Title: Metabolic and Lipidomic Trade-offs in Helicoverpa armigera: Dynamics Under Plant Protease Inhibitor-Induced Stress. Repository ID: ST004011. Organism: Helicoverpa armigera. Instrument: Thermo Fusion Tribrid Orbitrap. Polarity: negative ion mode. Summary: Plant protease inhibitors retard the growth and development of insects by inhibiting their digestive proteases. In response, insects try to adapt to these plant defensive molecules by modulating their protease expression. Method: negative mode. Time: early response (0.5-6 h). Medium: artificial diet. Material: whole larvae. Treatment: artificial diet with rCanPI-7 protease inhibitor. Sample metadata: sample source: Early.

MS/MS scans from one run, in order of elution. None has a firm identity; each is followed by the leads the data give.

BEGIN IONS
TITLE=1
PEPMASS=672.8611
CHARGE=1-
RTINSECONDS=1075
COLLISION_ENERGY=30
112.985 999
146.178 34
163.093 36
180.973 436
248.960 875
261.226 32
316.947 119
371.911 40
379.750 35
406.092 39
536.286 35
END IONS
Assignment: Reads as inorganic or metal-containing ion.

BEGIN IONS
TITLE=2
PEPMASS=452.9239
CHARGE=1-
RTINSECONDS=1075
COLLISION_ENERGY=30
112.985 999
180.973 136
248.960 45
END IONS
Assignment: Reads as inorganic or metal-containing ion.

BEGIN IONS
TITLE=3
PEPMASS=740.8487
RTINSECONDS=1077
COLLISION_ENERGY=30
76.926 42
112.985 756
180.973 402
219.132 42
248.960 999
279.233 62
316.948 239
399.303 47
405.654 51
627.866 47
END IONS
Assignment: Probably not a sample metabolite as such: salt cluster ion, C11H11O22Na9K-.

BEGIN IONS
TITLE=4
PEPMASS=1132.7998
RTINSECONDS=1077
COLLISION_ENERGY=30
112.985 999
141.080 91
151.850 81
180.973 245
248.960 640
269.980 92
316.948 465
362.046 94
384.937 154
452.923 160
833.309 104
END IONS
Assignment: Probably not a sample metabolite as such: salt cluster ion, C17H15O32F3Na15-.

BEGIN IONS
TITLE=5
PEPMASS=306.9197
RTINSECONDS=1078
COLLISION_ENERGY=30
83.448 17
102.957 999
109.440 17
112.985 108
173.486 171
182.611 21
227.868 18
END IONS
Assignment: Probably not a sample metabolite as such: salt cluster ion, C4H4O8ClNa4-. This scan alone may not settle the call.
